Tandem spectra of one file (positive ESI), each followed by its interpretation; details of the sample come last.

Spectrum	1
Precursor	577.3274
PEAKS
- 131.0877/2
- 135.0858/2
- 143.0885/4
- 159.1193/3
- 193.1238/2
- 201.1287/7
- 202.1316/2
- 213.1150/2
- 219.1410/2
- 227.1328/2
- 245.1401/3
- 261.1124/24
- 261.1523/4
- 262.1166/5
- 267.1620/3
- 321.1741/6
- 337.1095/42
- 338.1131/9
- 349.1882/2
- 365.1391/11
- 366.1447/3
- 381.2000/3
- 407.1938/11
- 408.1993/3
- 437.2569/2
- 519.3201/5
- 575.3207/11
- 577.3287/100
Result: C26H50NaO12+; most likely C26H50O12 as [M+Na]+. No structure assigned. This ion alone may not settle the call. RT = 310 s.
Peak assignments: 131.0877 = C10H11+; 159.1193 = C12H15+; 193.1238 = C12H17O2+; 201.1287 = C14H17O+; 213.1150 = C11H17O4+; 219.1410 = C14H19O2+; 261.1523 = C16H21O3+; 267.1620 = C15H23O4+; 337.1095 = C11H22NaO10+; 437.2569 = C24H37O7+; 577.3287 = precursor

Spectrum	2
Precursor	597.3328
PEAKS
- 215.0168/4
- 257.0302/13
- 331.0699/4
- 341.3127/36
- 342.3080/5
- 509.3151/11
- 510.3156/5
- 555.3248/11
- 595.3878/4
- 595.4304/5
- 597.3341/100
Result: C29H50NaO11+; most likely C29H50O11 as [M+Na]+. No structure assigned. RT = 521 s

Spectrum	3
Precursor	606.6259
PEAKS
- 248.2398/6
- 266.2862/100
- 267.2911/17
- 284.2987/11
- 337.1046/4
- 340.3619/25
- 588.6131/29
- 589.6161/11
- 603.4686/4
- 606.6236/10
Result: C40H80NO2+; most likely C40H79NO2 as [M+H]+. No structure assigned. RT = 586 s.
Peak assignments: 248.2398 = C17H30N+; 266.2862 = C18H36N+; 284.2987 = C18H38NO+; 340.3619 = C22H46NO+; 588.6131 = C40H78NO+; 606.6236 = precursor
Possible structures for C40H79NO2 [M+H]+ (probability): N-[(E,2S,3R)-3-hydroxyoctadec-4-en-2-yl]docosanamide, CCCCCCCCCCCCCC=CC(O)C(C)NC(=O)CCCCCCCCCCCCCCCCCCCCC 0.30; not listed 0.70

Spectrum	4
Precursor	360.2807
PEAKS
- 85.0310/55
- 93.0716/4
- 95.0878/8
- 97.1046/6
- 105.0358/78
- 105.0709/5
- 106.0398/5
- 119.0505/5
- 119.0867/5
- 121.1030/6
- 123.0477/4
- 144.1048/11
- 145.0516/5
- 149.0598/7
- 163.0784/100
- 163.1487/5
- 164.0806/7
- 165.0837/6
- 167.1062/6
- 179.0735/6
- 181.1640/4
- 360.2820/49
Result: By mass alone: 121.1030 C9H13+, 95.0878 C7H11+. RT = 299 s

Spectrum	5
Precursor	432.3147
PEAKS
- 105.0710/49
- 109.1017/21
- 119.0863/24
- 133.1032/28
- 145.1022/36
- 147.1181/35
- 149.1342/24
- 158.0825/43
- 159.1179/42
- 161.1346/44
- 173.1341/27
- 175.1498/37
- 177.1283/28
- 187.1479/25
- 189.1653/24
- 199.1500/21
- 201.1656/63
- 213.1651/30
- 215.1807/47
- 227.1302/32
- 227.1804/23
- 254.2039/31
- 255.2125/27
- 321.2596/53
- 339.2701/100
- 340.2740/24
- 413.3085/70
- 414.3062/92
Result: [M+H-H2O]+ of C26H43NO5; probably Glycoursodeoxycholic acid, CC(CCC(=O)NCC(=O)O)C1CCC2C3C(O)CC4CC(O)CCC4(C)C3CCC12C or a near isomer. Class: Steroids and steroid derivatives. RT = 318 s.
Peak assignments: 105.0710 = C8H9+; 109.1017 = C8H13+; 119.0863 = C9H11+; 133.1032 = C10H13+; 145.1022 = C11H13+; 147.1181 = C11H15+; 149.1342 = C11H17+; 158.0825 = C7H12NO3+; 159.1179 = C12H15+; 161.1346 = C12H17+; 173.1341 = C13H17+; 175.1498 = C13H19+; 177.1283 = C12H17O+; 187.1479 = C14H19+; 189.1653 = C14H21+; 199.1500 = C15H19+; 201.1656 = C15H21+; 213.1651 = C16H21+; 215.1807 = C16H23+; 227.1302 = C12H19O4+; 227.1804 = C17H23+; 255.2125 = C19H27+; 321.2596 = C24H33+; 339.2701 = C24H35O+; 414.3062 = C26H40NO3+
Possible structures (probability): Glycoursodeoxycholic acid, CC(CCC(=O)NCC(=O)O)C1CCC2C3C(O)CC4CC(O)CCC4(C)C3CCC12C as [M+H-H2O]+ 0.14; CC(CCC(=O)NCC(=O)O)C1CCC2C3CC=C4CC(O)CCC4(C)C3CCC12C as [M+H]+ 0.06; Glycohyodeoxycholic acid, CC(CCC(=O)NCC(=O)O)C1CCC2C3CC(O)C4CC(O)CCC4(C)C3CCC12C as [M+H-H2O]+ 0.04; not listed 0.76

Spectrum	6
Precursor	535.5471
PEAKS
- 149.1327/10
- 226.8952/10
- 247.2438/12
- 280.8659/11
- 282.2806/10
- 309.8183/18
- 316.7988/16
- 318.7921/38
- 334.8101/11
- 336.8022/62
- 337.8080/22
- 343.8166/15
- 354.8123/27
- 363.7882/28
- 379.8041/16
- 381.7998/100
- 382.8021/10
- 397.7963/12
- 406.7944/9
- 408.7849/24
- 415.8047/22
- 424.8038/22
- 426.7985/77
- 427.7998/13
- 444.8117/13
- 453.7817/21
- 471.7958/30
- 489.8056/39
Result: Likely inorganic or metal-containing ion. RT = 724 s

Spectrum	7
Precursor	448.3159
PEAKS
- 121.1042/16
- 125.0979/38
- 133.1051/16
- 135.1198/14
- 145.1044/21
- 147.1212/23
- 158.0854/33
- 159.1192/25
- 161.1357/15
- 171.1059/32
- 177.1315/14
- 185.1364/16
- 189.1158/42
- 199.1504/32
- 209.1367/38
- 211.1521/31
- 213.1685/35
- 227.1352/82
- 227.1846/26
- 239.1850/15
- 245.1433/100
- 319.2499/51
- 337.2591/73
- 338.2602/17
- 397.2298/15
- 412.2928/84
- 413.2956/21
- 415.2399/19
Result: Precursor loses 2 H2O to 412.2928. RT = 287 s

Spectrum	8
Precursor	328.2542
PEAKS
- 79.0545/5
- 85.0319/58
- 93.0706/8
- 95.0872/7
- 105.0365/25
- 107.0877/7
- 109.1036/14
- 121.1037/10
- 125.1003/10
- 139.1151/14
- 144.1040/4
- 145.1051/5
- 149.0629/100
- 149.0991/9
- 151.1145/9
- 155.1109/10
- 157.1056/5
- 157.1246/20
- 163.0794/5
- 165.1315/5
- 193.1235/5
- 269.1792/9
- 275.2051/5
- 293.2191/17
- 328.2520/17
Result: Precursor loses H2O + NH3 to 293.2191. By mass alone: 109.1036 C8H13+, 107.0877 C8H11+, 95.0872 C7H11+. RT = 297 s

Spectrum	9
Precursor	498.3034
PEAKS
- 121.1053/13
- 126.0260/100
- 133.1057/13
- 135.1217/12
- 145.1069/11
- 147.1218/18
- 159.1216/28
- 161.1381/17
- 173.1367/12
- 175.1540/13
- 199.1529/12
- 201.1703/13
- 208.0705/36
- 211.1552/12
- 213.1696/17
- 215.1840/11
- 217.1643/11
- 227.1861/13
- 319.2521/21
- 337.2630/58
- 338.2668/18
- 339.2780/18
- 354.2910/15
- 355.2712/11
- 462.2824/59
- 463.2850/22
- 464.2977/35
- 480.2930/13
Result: Precursor loses H2O to 480.2930, 2 H2O to 462.2824. RT = 264 s

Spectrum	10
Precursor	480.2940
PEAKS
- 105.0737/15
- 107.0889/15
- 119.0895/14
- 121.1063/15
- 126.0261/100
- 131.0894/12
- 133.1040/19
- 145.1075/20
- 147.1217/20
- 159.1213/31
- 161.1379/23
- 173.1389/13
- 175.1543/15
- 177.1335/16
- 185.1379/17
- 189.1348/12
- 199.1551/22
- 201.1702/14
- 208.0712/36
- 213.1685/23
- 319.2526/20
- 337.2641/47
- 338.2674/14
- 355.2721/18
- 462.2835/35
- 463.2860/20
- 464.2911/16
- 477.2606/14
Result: Precursor loses H2O to 462.2835. RT = 263 s

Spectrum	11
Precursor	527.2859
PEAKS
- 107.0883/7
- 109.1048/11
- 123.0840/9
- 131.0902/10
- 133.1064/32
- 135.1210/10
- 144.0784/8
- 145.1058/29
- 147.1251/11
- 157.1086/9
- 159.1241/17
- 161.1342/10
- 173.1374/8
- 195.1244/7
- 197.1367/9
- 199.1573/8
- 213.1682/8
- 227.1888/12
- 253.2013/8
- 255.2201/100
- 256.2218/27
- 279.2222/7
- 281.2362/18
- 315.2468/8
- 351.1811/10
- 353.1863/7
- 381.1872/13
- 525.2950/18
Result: Tentative composition C27H43O10+. This scan alone may not settle the call. Much of the strong signal is not assigned to this ion. RT = 257 s

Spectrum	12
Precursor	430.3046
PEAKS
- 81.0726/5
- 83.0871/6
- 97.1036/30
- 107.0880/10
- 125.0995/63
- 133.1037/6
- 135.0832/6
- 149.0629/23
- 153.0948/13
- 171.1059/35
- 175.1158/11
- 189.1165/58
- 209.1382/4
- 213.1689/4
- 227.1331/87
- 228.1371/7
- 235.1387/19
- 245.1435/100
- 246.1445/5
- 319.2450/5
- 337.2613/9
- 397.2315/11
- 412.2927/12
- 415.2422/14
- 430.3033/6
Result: Precursor loses H2O to 412.2927. By mass alone: 97.1036 C7H13+, 83.0871 C6H11+. RT = 288 s

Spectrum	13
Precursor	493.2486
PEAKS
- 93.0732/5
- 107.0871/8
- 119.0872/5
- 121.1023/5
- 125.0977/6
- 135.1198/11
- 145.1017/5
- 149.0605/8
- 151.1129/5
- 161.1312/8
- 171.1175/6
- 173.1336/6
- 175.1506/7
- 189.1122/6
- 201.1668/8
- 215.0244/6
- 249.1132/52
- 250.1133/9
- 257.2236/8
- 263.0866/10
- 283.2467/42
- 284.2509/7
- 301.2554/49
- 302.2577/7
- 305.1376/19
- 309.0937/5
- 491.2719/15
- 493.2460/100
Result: By mass alone: 121.1023 C9H13+, 107.0871 C8H11+. RT = 313 s

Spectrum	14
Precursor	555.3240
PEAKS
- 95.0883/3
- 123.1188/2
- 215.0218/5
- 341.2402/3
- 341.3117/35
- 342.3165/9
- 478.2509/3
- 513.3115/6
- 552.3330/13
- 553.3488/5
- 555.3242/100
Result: Precursor loses C2H2O to 513.3115. By mass alone: 123.1188 C9H15+. RT = 504 s

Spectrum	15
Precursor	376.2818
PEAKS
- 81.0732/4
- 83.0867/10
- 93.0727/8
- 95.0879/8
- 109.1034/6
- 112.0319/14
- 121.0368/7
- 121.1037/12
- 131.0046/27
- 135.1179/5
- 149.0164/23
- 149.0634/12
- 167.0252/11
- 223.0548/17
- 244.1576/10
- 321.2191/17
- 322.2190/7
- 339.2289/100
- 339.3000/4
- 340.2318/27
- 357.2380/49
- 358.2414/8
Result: By mass alone: 121.1037 C9H13+, 109.1034 C8H13+, 95.0879 C7H11+, 83.0867 C6H11+. RT = 487 s

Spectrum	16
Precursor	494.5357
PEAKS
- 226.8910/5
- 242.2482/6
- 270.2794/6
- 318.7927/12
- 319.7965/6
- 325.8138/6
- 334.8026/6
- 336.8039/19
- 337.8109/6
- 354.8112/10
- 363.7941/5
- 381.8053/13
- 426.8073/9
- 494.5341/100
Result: Likely inorganic or metal-containing ion. RT = 661 s

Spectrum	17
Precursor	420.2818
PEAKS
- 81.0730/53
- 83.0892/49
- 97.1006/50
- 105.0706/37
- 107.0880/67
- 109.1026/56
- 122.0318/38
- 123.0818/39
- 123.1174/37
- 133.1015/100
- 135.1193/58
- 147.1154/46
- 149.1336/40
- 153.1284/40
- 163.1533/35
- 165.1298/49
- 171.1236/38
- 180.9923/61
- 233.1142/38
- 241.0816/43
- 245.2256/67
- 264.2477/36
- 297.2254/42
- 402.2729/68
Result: C21H42NO5S+; most likely C21H41NO5S as [M+H]+. No structure assigned. This scan alone may not settle the call. RT = 315 s.
Peak assignments: 97.1006 = C7H13+; 105.0706 = C8H9+; 107.0880 = C8H11+; 109.1026 = C8H13+; 123.0818 = C8H11O+; 123.1174 = C9H15+; 133.1015 = C10H13+; 135.1193 = C10H15+; 149.1336 = C11H17+; 153.1284 = C10H17O+; 165.1298 = C11H17O+; 245.2256 = C18H29+; 297.2254 = C18H33OS+; 402.2729 = C21H40NO4S+

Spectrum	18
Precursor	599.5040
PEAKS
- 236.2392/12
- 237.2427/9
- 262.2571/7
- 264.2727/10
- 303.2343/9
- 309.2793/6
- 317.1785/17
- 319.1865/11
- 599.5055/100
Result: Composition C37H68NaO4+; not identified further. This ion alone may not settle the call. RT = 614 s

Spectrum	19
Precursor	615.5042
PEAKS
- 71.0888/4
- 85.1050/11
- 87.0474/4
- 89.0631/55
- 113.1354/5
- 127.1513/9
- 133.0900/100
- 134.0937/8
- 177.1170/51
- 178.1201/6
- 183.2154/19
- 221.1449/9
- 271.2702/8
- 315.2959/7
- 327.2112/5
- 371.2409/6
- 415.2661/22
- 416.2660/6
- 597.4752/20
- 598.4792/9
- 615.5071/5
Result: Tentative composition C37H68NaO5+. The call may need more than this one scan. Much of the strong signal is not assigned to this ion. RT = 455 s

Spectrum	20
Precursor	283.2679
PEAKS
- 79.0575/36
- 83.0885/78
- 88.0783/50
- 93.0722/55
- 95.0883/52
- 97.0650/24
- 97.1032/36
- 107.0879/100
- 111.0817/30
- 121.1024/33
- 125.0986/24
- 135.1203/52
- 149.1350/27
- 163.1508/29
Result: C18H35O2+; most likely C18H34O2 as [M+H]+. No structure assigned. RT = 512 s.
Peak assignments: 93.0722 = C7H9+; 97.0650 = C6H9O+; 97.1032 = C7H13+; 107.0879 = C8H11+; 111.0817 = C7H11O+; 121.1024 = C9H13+; 125.0986 = C8H13O+; 149.1350 = C11H17+

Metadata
Organism or sample type: Homo sapiens
Instrument: maXis
Preparation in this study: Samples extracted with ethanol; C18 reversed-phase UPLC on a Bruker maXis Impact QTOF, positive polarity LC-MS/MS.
Method: C18 RP-UPLC maXis Impact positive mode
Material: feces
Clinical group: healthy late preterm infant
Tags: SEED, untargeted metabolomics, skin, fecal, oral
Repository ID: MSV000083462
